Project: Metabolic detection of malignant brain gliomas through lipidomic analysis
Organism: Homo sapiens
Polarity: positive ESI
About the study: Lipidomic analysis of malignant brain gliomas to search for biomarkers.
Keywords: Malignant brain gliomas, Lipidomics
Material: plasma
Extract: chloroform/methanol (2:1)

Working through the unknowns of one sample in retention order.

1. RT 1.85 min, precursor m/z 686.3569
57.071=8% "C4H9+"
83.050=43% "C5H7O+"
147.117=8% "C11H15+"
175.015=7% "C6H8O4P+"
181.026=66% "C5H10O5P+"
189.031=19% "C7H10O4P+"
227.047=12% "C10H12O4P+"
283.109=8% "C14H20O4P+"
313.120=27% "C15H22O5P+"
369.183=47% "C19H30O5P+"
557.207=16% "C26H39O9P2+ (loss of C8H19N)"
613.269=23% "C30H47O9P2+ (loss of C4H11N)"
669.332=100% "C34H55O9P2+ (loss of NH3)"
670.335=24%
Likely formula C34H54O9P2 ([M+NH4]+, ion C34H58NO9P2+). (p = 0.80)

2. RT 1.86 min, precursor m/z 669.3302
57.071=9% "C4H9+"
83.050=54% "C5H7O+"
147.117=10% "C11H15+"
175.015=8% "C6H8O4P+"
181.026=89% "C5H10O5P+"
189.031=24% "C7H10O4P+"
227.046=15% "C10H12O4P+"
245.094=7% "C11H18O4P+"
283.109=11% "C14H20O4P+"
313.120=36% "C15H22O5P+"
369.182=52% "C19H30O5P+"
557.207=17% "C26H39O9P2+ (loss of C8H16)"
613.269=23% "C30H47O9P2+ (loss of C4H8)"
669.331=100% "C34H55O9P2+ precursor"
Likely formula C34H54O9P2 ([M+H]+, ion C34H55O9P2+). (p = 0.84).
Possible structures for C34H54O9P2 [M+H]+ (probability): COP(=O)(OCC1(CO)COP(=O)(Oc2ccc(C(C)(C)C)cc2C(C)(C)C)OC1)Oc1ccc(C(C)(C)C)cc1C(C)(C)C (in silico), p=0.19 | none of these, p=0.81

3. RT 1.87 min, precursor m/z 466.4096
59.061=5%
74.097=5%
88.113=6%
89.060=42%
99.045=5% "C5H7O2+"
133.086=29%
184.074=4%
239.149=100% "C10H23O6+"
240.153=5%
421.352=9% "C23H49O6+ (loss of C2H7N)"
431.354=5%
466.411=68% "C25H56NO6+ precursor"
Likely formula C25H52O6 ([M+NH4]+, ion C25H56NO6+). (p = 0.85).
Possible structures for C25H52O6 [M+NH4]+ (probability): CCCCCCCCCCCCCCCOCCOCCOCCOCCOCCO, p=0.29 | CCCCCCCCCCCCCC(C)OCCOCCOCCOCCOCCO (in silico), p=0.06 | none of these, p=0.65

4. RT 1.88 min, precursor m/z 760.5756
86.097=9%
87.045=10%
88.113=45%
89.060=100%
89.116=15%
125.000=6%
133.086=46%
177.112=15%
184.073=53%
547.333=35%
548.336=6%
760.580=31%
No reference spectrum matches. No confident formula. By mass alone: 89.060 C4H9O2+, 88.113 C5H14N+, 87.045 C4H7O2+, 86.097 C5H12N+. Often a marker: 89.060 (polyethylene glycol unit); isomers are possible.

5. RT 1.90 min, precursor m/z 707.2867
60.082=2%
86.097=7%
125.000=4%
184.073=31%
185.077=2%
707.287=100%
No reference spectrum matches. No confident formula. By mass alone: 86.097 C5H12N+, 60.082 C3H10N+.

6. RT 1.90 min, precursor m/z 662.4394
86.097=17% "C5H12N+"
125.000=9% "C2H6O4P+"
184.073=100%
662.439=21% "C34H65NO9P+ precursor"
Probably PS O-28:2, C34H64NO9P, as [M+H]+. (p = 0.74)

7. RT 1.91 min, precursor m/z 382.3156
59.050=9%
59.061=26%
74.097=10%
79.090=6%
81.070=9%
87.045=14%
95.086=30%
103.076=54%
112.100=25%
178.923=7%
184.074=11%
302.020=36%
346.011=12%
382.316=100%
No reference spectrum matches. No confident formula. By mass alone: 95.086 C7H11+, 87.045 C4H7O2+, 81.070 C6H9+, 74.097 C4H12N+, 59.061 C2H7N2+, 59.050 C3H7O+.

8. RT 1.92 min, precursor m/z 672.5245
83.050=10% "C5H7O+"
86.097=5%
87.045=7% "C4H7O2+"
89.060=100% "C4H9O2+"
133.086=49% "C6H13O3+"
177.112=14% "C8H17O4+"
181.026=14%
184.073=16%
314.123=4%
370.186=5%
371.189=6%
459.280=53% "C20H43O11+"
460.285=7%
672.524=30% "C34H74NO11+ precursor"
Likely formula C34H70O11 ([M+NH4]+, ion C34H74NO11+). Likely class: Organooxygen compounds. (p = 0.88).
Possible structures for C34H70O11 [M+NH4]+ (probability): CCCCCCCCCCCCCCOCCOCCOCCOCCOCCOCCOCCOCCOCCOCCO, p=0.28 | CCCCCCCCCCCCC(C)OCCOCCOCCOCCOCCOCCOCCOCCOCCOCCO (in silico), p=0.05 | none of these, p=0.67
